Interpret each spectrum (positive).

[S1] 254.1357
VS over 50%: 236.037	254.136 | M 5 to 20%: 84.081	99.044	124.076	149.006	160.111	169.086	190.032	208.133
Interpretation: Ion formula C11H21NNaO4+; adduct and structure open. This ion alone may not settle the call. RT = 2.6 min

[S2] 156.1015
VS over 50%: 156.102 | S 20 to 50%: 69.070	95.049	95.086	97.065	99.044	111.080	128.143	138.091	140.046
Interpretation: Ion formula C8H14NO2+; adduct and structure open. This scan alone may not settle the call. Estimated probability 0.96. RT = 2.0 min.
Peaks: m/z 69.070 C5H9+; m/z 95.049 C6H7O+; m/z 95.086 C7H11+; m/z 97.065 C6H9O+; m/z 99.044 C5H7O2+; m/z 111.080 C7H11O+; m/z 138.091 C8H12NO+; m/z 156.102 precursor

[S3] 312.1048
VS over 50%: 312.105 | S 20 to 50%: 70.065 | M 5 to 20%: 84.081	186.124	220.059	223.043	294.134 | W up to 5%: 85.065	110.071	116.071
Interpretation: Fragments with one fitting formula: 116.071 C5H10NO2+, 110.071 C5H8N3+, 85.065 C5H9O+, 84.081 C5H10N+, 70.065 C4H8N+. Often a marker: 110.071 (histidine immonium), 84.081 (lysine or pipecolate immonium), 70.065 (proline immonium); isomers are possible. RT = 0.4 min

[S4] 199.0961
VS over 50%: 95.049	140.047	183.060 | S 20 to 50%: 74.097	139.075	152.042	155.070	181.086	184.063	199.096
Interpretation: Likely formula C10H14O4 ([M+H]+, ion C10H15O4+). Estimated probability 0.88. RT = 2.2 min.
Peaks: m/z 95.049 C6H7O+; m/z 139.075 C8H11O2+; m/z 140.047 C7H8O3+•; m/z 155.070 C8H11O3+; m/z 181.086 C10H13O3+; m/z 199.096 precursor

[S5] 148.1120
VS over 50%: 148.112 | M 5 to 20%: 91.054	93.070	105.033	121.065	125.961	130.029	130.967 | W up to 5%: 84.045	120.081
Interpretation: Best ion formula, uncertain: C10H14N+. May be an in-source fragment. RT = 0.7 min

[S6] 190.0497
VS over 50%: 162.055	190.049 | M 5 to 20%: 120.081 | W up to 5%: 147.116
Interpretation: [M+H]+ of C10H7NO3; best candidate, uncertain: Kynurenic acid, O=C(O)c1cc(=O)c2ccccc2[nH]1. Estimated probability 0.53. RT = 1.3 min.
Peaks: m/z 162.055 C9H8NO2+; m/z 190.049 precursor
Ranked candidates for C10H7NO3 [M+H]+: Kynurenic acid, O=C(O)c1cc(=O)c2ccccc2[nH]1 0.53; (8-hydroxyquinolin-2-yl) formate, O=COc1ccc2cccc(O)c2n1 0.06; 4-acetyl-1,3-benzoxazole-2-carbaldehyde, CC(=O)c1cccc2oc(C=O)nc12 0.03; none of these 0.38

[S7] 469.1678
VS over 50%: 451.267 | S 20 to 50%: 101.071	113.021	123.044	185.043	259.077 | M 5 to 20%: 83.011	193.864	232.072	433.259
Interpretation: Fragments with one fitting formula: 123.044 C7H7O2+, 101.071 C4H9N2O+. RT = 3.0 min

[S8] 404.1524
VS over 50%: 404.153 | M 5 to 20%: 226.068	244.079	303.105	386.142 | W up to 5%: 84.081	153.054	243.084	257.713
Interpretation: Likely formula C15H27NO10 ([M+Na]+, ion C15H27NNaO10+). Estimated probability 0.79. RT = 0.4 min.
Peaks: m/z 84.081 C5H10N+; m/z 153.054 C8H9O3+; m/z 226.068 C8H13NNaO5+; m/z 243.084 C9H16NaO6+; m/z 244.079 C8H15NNaO6+; m/z 303.105 C11H20NaO8+; m/z 386.142 C15H25NNaO9+; m/z 404.153 precursor
Ranked candidates for C15H27NO10 [M+Na]+: CCC1OC(OC2C(CO)OC(O)C(NC(C)=O)C2O)C(O)C(O)C1O 0.17; CC(=O)NC1C(O)OC(CO)C(OC2OC(CO)C(O)C(O)C2C)C1O (in silico) 0.04; CC(=O)NC1C(O)OC(CO)C(OC2CC(CO)C(O)C(O)C2O)C1O (in silico) 0.03; none of these 0.76

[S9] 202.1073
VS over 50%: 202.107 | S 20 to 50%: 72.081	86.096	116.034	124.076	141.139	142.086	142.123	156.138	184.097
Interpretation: Likely pantothenic acid, CC(C)(CO)C(O)C(=O)NCCC(=O)O (C9H17NO5, [M+H-H2O]+). Class: Organooxygen compounds. Estimated probability 0.79. RT = 0.6 min.
Peaks: m/z 72.081 C4H10N+; m/z 86.096 C5H12N+; m/z 116.034 C4H6NO3+ (*C(=O)NCCC(=O)O); m/z 124.076 C7H10NO+; m/z 142.086 C7H12NO2+; m/z 184.097 C9H14NO3+; m/z 202.107 precursor
Ranked candidates for C9H17NO5 [M+H-H2O]+: pantothenic acid, CC(C)(CO)C(O)C(=O)NCCC(=O)O 0.79; none of these 0.21

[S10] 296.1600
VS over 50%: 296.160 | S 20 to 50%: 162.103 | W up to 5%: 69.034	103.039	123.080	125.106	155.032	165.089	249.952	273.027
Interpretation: Ranked ion formulas (unconfirmed): C14H22N3O4+ (50% of fragment height). Fragments with one fitting formula: 162.103 C9H12N3+, 103.039 C4H7O3+, 69.034 C4H5O+. RT = 2.3 min

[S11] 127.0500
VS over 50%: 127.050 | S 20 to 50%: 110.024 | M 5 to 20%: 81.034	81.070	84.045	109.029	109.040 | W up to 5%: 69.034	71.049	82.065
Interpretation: Likely Thymine, Cc1cnc(O)nc1O (C5H6N2O2, [M+H]+). Estimated probability 0.85. RT = 0.5 min.
Peaks: m/z 69.034 C4H5O+; m/z 71.049 C4H7O+; m/z 84.045 C4H6NO+; m/z 109.040 C5H5N2O+; m/z 110.024 C5H4NO2+; m/z 127.050 precursor
Ranked candidates for C5H6N2O2 [M+H]+: Thymine, Cc1cnc(O)nc1O 0.85; none of these 0.15

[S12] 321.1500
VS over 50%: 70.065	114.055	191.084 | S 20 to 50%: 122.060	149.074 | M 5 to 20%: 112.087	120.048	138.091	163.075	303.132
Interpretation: Fragments with one fitting formula: 114.055 C5H8NO2+, 112.087 C5H10N3+, 70.065 C4H8N+. Often a marker: 70.065 (proline immonium); isomers are possible. RT = 2.5 min

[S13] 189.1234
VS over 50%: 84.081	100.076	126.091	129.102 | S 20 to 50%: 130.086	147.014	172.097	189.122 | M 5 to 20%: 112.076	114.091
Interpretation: Likely N-alpha-acetyllysine, CC(=O)NC(CCCCN)C(=O)O (C8H16N2O3, [M+H]+). Estimated probability 0.78. RT = 0.3 min.
Peaks: m/z 84.081 C5H10N+; m/z 100.076 C5H10NO+; m/z 112.076 C6H10NO+; m/z 114.091 C6H12NO+; m/z 126.091 C7H12NO+; m/z 129.102 C6H13N2O+; m/z 130.086 C6H12NO2+ (*C(CCCCN)C(=O)O); m/z 172.097 C8H14NO3+; m/z 189.122 precursor
Ranked candidates for C8H16N2O3 [M+H]+: N-alpha-acetyllysine, CC(=O)NC(CCCCN)C(=O)O 0.78; none of these 0.22

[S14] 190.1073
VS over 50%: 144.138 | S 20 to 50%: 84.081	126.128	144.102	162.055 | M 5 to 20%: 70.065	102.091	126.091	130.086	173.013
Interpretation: Ion formula C8H16NO4+; adduct and structure open. RT = 0.4 min

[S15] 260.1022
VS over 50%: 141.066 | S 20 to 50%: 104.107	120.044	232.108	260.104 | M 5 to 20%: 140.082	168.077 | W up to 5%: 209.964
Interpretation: Best ion formula, uncertain: C13H14N3O3+. Estimated probability 0.60. RT = 1.4 min.
Peaks: m/z 120.044 C7H6NO+; m/z 140.082 C6H10N3O+; m/z 141.066 C6H9N2O2+; m/z 168.077 C7H10N3O2+; m/z 232.108 C12H14N3O2+; m/z 260.104 precursor

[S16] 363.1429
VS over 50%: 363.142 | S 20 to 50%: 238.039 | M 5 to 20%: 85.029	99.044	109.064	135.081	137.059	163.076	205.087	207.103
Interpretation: Ion formula C19H23O7+; adduct and structure open. This scan alone may not settle the call. RT = 2.8 min

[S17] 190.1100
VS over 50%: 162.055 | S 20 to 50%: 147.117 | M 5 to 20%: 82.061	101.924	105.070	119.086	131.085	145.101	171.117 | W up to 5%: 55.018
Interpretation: Fragments with one fitting formula: 145.101 C11H13+, 131.085 C10H11+, 119.086 C9H11+. RT = 1.2 min

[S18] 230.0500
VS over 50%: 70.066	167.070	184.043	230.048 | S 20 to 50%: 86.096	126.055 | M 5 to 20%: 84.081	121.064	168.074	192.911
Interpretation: Fragments with one fitting formula: 126.055 C6H8NO2+, 84.081 C5H10N+, 70.066 C4H8N+. Often a marker: 70.066 (proline immonium); isomers are possible. RT = 0.6 min

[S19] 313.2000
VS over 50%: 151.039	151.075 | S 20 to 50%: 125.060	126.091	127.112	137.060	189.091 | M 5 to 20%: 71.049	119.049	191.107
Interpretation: Best ion formula, uncertain: C17H29O5+. Estimated probability 0.68. RT = 3.3 min.
Peaks: m/z 71.049 C4H7O+; m/z 119.049 C8H7O+; m/z 125.060 C7H9O2+; m/z 127.112 C8H15O+; m/z 137.060 C8H9O2+; m/z 151.039 C8H7O3+; m/z 151.075 C9H11O2+
Ranked candidates for C17H28O5 [M+H]+: Arteether, CCOC1OC2OC3(C)CCC4C(C)CCC(C1C)C24OO3 0.26; 7-O-methylkoninginin D, CCCCCCC(O)C1CC(OC)C2=C(O1)C(O)CCC2=O 0.11; none of these 0.63

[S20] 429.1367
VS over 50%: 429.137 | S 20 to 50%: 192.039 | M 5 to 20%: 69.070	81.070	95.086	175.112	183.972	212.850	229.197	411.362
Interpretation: Fragments with one fitting formula: 95.086 C7H11+, 81.070 C6H9+, 69.070 C5H9+. RT = 1.2 min

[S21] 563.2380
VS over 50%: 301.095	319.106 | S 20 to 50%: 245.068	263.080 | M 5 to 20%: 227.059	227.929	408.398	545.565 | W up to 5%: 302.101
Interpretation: Ranked ion formulas (unconfirmed): C31H35N2O8+ (71% of fragment height). RT = 3.1 min

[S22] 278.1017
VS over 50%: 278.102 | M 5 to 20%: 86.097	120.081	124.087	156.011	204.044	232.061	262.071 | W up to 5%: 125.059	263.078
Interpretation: Ranked ion formulas (unconfirmed): C14H16NO5+ (79% of fragment height). Top candidate: [M+H]+ of C14H15NO5. Under C14H16NO5+: peaks explained: 262.071 C13H12NO5+, 232.061 C12H10NO4+, 125.059 C7H9O2+, 120.081 C8H10N+. Mass differences fit C2H6O to 232.061. RT = 2.7 min

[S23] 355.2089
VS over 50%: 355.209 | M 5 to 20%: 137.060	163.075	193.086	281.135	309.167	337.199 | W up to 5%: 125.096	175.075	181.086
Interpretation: Probably not a sample metabolite as such: calcium adduct ion, CaC17H35N2OS+. Estimated probability 0.51. RT = 3.2 min

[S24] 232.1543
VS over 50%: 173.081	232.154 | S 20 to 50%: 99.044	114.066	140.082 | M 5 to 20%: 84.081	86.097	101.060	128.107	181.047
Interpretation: Best ion formula, uncertain: C11H22NO4+. Estimated probability 0.87. RT = 0.5 min.
Peaks: m/z 84.081 C5H10N+; m/z 86.097 C5H12N+; m/z 99.044 C5H7O2+; m/z 101.060 C5H9O2+; m/z 128.107 C7H14NO+; m/z 173.081 C8H13O4+; m/z 232.154 precursor

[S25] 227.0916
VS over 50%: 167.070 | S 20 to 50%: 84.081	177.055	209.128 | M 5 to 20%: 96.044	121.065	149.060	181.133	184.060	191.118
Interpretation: Mass differences fit C2H4O2 to 167.070. Fragments with one fitting formula: 121.065 C8H9O+, 96.044 C5H6NO+, 84.081 C5H10N+. Often a marker: 84.081 (lysine or pipecolate immonium); isomers are possible. RT = 0.4 min

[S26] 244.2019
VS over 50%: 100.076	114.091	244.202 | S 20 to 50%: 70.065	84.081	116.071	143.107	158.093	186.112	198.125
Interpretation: Best ion formula, uncertain: C12H26N3O2+. This scan alone may not settle the call. Estimated probability 0.88. RT = 0.4 min.
Peaks: m/z 70.065 C4H8N+; m/z 84.081 C5H10N+; m/z 100.076 C5H10NO+; m/z 114.091 C6H12NO+; m/z 116.071 C5H10NO2+; m/z 143.107 C8H15O2+; m/z 158.093 C6H12N3O2+; m/z 244.202 precursor

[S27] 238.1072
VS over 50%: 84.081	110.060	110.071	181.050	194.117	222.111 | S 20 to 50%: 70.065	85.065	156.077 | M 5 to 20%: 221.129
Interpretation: Likely formula C12H15NO4 ([M+H]+, ion C12H16NO4+). Estimated probability 0.74. RT = 0.5 min.
Peaks: m/z 70.065 C4H8N+; m/z 84.081 C5H10N+; m/z 85.065 C5H9O+; m/z 110.060 C6H8NO+; m/z 181.050 C9H9O4+; m/z 194.117 C11H16NO2+

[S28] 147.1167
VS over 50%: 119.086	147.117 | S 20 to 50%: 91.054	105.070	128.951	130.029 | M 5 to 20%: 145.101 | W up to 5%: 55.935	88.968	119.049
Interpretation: Ion formula C11H15+; adduct and structure open. This scan alone may not settle the call. Estimated probability 0.98. RT = 1.1 min.
Peaks: m/z 91.054 C7H7+; m/z 105.070 C8H9+; m/z 119.086 C9H11+; m/z 147.117 precursor

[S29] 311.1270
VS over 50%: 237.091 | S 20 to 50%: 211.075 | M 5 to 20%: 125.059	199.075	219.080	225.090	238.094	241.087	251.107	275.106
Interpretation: Likely formula C19H18O4 ([M+H]+, ion C19H19O4+). Estimated probability 0.85. RT = 3.2 min.
Peaks: m/z 125.059 C7H9O2+; m/z 199.075 C13H11O2+; m/z 211.075 C14H11O2+; m/z 219.080 C16H11O+; m/z 237.091 C16H13O2+; m/z 241.087 C15H13O3+; m/z 251.107 C17H15O2+; m/z 275.106 C19H15O2+
Ranked candidates for C19H18O4 [M+H]+: O=C1CCc2ccc(O)c(c2)-c2cc(ccc2O)CCC2OC12 0.09; O=C1C=CC(O)Cc2ccc(O)c(c2)-c2cc(ccc2O)CC1 0.07; O=C1C=CCCc2ccc(O)c(c2)-c2cc(ccc2O)CC1O 0.05; O=C1Cc2ccc(O)c(c2)-c2cc(ccc2O)CCCC2OC12 0.05; none of these 0.74

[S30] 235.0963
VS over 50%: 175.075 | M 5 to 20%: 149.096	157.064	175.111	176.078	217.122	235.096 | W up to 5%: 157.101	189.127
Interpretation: Likely formula C13H14O4 ([M+H]+, ion C13H15O4+). Estimated probability 0.81. RT = 3.1 min.
Peaks: m/z 149.096 C10H13O+; m/z 157.064 C11H9O+; m/z 157.101 C12H13+; m/z 175.075 C11H11O2+; m/z 235.096 precursor

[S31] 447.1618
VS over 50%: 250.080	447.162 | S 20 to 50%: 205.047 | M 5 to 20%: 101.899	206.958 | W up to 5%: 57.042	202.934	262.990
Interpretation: Best ion formula, uncertain: C21H28NaO9+. Estimated probability 0.80. RT = 2.5 min.
Peaks: m/z 205.047 C9H10NaO4+; m/z 250.080 C11H15NaO5+•; m/z 447.162 precursor

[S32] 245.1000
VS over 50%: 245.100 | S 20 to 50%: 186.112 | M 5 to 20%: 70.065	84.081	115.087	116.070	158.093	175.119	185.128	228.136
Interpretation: Fragments with one fitting formula: 116.070 C5H10NO2+, 115.087 C5H11N2O+, 84.081 C5H10N+, 70.065 C4H8N+. Often a marker: 84.081 (lysine or pipecolate immonium), 70.065 (proline immonium); isomers are possible. RT = 0.5 min

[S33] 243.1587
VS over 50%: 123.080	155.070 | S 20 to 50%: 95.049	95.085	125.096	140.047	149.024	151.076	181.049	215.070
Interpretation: Likely formula C13H22O4 ([M+H]+, ion C13H23O4+). Estimated probability 0.78. RT = 2.5 min.
Peaks: m/z 95.049 C6H7O+; m/z 95.085 C7H11+; m/z 123.080 C8H11O+; m/z 125.096 C8H13O+; m/z 140.047 C7H8O3+•; m/z 155.070 C8H11O3+

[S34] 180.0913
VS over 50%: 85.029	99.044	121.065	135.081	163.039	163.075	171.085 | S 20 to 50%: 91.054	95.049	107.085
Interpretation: Fragments with one fitting formula: 135.081 C9H11O+, 121.065 C8H9O+. RT = 0.9 min

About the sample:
Source: Homo sapiens
Instrument: Q Exactive
Preparation in this study: Stool extracted with ethanol-water (9:1); reverse-phase C18 LC-MS/MS on a Q Exactive, positive electrospray mode, 5 uL injection.
Method: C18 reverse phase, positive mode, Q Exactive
Treatment: sleep restriction/sleep loss
Extract: ethanol-water (9:1)
Material: stool
Time: visit 1
Project: ONR Primary - Stool
